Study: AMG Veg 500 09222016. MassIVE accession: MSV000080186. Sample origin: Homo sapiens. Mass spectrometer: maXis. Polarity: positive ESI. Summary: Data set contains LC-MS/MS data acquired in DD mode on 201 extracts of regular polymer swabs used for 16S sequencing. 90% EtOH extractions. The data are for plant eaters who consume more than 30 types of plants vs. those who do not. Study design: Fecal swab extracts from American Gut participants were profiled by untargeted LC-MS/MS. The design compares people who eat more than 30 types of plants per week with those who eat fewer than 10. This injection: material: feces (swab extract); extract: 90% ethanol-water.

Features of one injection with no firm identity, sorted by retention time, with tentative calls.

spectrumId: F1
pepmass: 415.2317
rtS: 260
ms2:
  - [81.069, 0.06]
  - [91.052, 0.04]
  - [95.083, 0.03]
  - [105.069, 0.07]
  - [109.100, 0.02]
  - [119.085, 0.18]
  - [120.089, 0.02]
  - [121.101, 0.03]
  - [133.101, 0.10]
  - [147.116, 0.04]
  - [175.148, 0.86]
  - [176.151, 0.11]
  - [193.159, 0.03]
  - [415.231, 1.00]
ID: C21H35O8+; most likely C21H34O8 as [M+H]+. No structure assigned.
Possible structures for C21H34O8 [M+H]+ (probability): CC(=O)OC(C)C=CC1=C(C)CC(OC2OC(CO)C(O)C(O)C2O)CC1(C)C (in silico), p=0.11; none of these, p=0.89
Peaks: 81.069 = C6H9+; 105.069 = C8H9+; 119.085 = C9H11+; 133.101 = C10H13+; 147.116 = C11H15+; 175.148 = C13H19+; 415.231 = precursor

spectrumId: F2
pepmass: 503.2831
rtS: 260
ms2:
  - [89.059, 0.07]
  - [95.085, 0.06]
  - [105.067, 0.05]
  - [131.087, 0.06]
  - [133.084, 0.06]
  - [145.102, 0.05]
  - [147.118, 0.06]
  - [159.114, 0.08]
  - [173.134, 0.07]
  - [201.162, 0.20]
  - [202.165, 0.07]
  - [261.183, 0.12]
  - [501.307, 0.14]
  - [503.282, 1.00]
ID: Small ions: 95.085 C7H11+, 89.059 C4H9O2+.

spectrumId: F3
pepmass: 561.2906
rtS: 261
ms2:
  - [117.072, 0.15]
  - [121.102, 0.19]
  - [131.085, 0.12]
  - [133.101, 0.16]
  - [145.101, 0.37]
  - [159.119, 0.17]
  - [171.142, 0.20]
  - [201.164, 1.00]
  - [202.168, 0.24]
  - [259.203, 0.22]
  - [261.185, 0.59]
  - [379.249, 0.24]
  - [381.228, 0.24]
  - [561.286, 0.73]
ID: Small ions: 131.085 C10H11+.

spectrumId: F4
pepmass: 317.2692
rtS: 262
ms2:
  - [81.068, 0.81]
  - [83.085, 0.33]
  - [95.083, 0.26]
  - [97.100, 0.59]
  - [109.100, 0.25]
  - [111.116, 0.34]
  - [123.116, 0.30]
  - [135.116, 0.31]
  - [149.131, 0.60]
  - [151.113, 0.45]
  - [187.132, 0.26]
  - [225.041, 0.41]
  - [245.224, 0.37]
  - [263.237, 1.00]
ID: Ion formula probably C18H37O4+.

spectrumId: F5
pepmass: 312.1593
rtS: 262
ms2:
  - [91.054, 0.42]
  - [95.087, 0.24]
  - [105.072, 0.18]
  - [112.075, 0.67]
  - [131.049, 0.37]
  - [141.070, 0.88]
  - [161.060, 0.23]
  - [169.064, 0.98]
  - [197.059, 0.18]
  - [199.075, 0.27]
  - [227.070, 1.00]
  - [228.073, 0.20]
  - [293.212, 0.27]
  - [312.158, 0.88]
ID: C19H22NO3+; most likely C19H21NO3 as [M+H]+. No structure assigned. Class: Benzodioxoles.
Possible structures for C19H21NO3 [M+H]+ (probability): Piperettine, O=C(C=CC=CC=Cc1ccc2c(c1)OCO2)N1CCCCC1, p=0.53; none of these, p=0.47
Peaks: 91.054 = C7H7+; 112.075 = C6H10NO+; 131.049 = C9H7O+; 141.070 = C11H9+; 161.060 = C10H9O2+; 169.064 = C12H9O+; 197.059 = C13H9O2+; 199.075 = C13H11O2+; 312.158 = precursor

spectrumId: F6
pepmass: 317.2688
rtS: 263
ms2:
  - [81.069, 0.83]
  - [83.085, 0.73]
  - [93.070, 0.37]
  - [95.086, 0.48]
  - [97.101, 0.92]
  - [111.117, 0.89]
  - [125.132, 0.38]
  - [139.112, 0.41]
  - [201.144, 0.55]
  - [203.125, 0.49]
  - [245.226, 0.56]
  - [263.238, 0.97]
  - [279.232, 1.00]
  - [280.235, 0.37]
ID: Composition C18H37O4+; not identified further. This scan alone may not settle the call.

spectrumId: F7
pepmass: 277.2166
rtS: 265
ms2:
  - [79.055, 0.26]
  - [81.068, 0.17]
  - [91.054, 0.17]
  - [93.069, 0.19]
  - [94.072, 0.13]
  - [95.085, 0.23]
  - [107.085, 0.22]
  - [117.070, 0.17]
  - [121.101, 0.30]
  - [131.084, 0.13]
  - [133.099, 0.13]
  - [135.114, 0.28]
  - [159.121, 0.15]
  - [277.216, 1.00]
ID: Composition C18H29O2+; not identified further.

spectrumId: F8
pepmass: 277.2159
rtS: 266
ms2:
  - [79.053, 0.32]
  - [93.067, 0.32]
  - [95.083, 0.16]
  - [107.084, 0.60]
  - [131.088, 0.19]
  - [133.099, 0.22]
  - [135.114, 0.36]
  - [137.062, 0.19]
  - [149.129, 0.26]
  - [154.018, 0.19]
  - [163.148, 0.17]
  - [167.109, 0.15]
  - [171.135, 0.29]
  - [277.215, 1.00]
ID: Composition C18H29O2+; not identified further. Some main peaks are unassigned, so the spectrum may be mixed.

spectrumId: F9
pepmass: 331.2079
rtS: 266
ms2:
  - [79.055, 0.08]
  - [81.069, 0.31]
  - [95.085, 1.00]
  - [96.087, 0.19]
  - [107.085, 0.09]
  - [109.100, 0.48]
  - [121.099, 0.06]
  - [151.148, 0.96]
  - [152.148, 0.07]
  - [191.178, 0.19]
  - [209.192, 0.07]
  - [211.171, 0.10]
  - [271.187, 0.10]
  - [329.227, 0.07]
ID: Small ions: 151.148 C11H19+, 107.085 C8H11+, 95.085 C7H11+.

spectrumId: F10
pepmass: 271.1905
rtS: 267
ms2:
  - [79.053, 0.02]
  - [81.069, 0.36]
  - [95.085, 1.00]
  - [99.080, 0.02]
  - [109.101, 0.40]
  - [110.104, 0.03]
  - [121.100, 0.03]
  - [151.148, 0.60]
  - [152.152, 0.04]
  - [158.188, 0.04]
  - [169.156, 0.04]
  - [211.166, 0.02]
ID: C15H27O4+; most likely C15H26O4 as [M+H]+. No structure assigned.
Peaks: 81.069 = C6H9+; 95.085 = C7H11+; 109.101 = C8H13+; 151.148 = C11H19+

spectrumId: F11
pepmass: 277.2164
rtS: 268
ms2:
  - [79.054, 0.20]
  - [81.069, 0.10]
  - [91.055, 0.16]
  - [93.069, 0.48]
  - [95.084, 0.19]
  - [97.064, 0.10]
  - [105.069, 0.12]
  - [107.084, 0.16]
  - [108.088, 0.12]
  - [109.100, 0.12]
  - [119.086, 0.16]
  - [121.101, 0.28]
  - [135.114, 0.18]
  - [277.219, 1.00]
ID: Small ions: 121.101 C9H13+, 109.100 C8H13+, 97.064 C6H9O+, 79.054 C6H7+.

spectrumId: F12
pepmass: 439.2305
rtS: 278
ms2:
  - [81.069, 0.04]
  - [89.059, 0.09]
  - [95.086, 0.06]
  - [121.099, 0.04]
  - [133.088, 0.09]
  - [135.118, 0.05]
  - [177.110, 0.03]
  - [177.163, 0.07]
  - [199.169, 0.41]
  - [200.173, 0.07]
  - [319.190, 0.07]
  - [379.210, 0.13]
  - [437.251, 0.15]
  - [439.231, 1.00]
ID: C21H36NaO8+; most likely C21H36O8 as [M+Na]+. No structure assigned. Class: Carboxylic acids and derivatives.
Possible structures for C21H36O8 [M+Na]+ (probability): [(2S,3S,4R)-2,3,4-triacetyloxytridecyl] acetate, CCCCCCCCCC(OC(C)=O)C(OC(C)=O)C(COC(C)=O)OC(C)=O, p=0.16; [7-acetyloxy-4,4-bis(3-acetyloxypropyl)heptyl] acetate, CC(=O)OCCCC(CCCOC(C)=O)(CCCOC(C)=O)CCCOC(C)=O, p=0.09; none of these, p=0.75
Peaks: 81.069 = C6H9+; 89.059 = C4H9O2+; 95.086 = C7H11+; 177.163 = C13H21+; 199.169 = C12H23O2+; 379.210 = C21H31O6+; 439.231 = precursor

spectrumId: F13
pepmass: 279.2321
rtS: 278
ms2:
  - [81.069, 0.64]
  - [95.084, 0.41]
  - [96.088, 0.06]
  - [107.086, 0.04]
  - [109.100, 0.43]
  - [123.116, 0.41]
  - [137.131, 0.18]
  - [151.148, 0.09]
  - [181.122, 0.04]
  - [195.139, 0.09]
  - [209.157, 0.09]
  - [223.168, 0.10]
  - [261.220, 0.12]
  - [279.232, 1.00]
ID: Likely the lipid FA 18:3 (C18H30O2, [M+H]+).
Peaks: 81.069 = C6H9+; 95.084 = C7H11+; 107.086 = C8H11+; 109.100 = C8H13+; 123.116 = C9H15+; 137.131 = C10H17+; 151.148 = C11H19+; 181.122 = C11H17O2+; 223.168 = C14H23O2+; 261.220 = C18H29O+; 279.232 = precursor

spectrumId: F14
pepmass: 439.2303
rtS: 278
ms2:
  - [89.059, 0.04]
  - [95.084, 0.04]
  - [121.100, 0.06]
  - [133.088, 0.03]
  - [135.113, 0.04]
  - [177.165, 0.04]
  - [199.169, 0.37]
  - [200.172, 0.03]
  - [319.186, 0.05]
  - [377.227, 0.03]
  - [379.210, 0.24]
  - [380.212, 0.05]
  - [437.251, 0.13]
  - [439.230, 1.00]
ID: C21H36NaO8+; most likely C21H36O8 as [M+Na]+. No structure assigned. Class: Carboxylic acids and derivatives.
Possible structures for C21H36O8 [M+Na]+ (probability): [(2S,3S,4R)-2,3,4-triacetyloxytridecyl] acetate, CCCCCCCCCC(OC(C)=O)C(OC(C)=O)C(COC(C)=O)OC(C)=O, p=0.16; [7-acetyloxy-4,4-bis(3-acetyloxypropyl)heptyl] acetate, CC(=O)OCCCC(CCCOC(C)=O)(CCCOC(C)=O)CCCOC(C)=O, p=0.09; none of these, p=0.75
Peaks: 89.059 = C4H9O2+; 95.084 = C7H11+; 199.169 = C12H23O2+; 319.186 = C17H28NaO4+; 379.210 = C21H31O6+; 439.230 = precursor

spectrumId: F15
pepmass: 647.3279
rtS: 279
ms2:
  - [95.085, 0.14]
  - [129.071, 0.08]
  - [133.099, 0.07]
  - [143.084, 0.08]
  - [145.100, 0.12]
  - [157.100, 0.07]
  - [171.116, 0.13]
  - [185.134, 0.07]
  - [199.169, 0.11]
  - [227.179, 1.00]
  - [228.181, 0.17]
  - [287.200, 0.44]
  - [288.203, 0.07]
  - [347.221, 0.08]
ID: Small ions: 171.116 C13H15+, 145.100 C11H13+, 95.085 C7H11+.
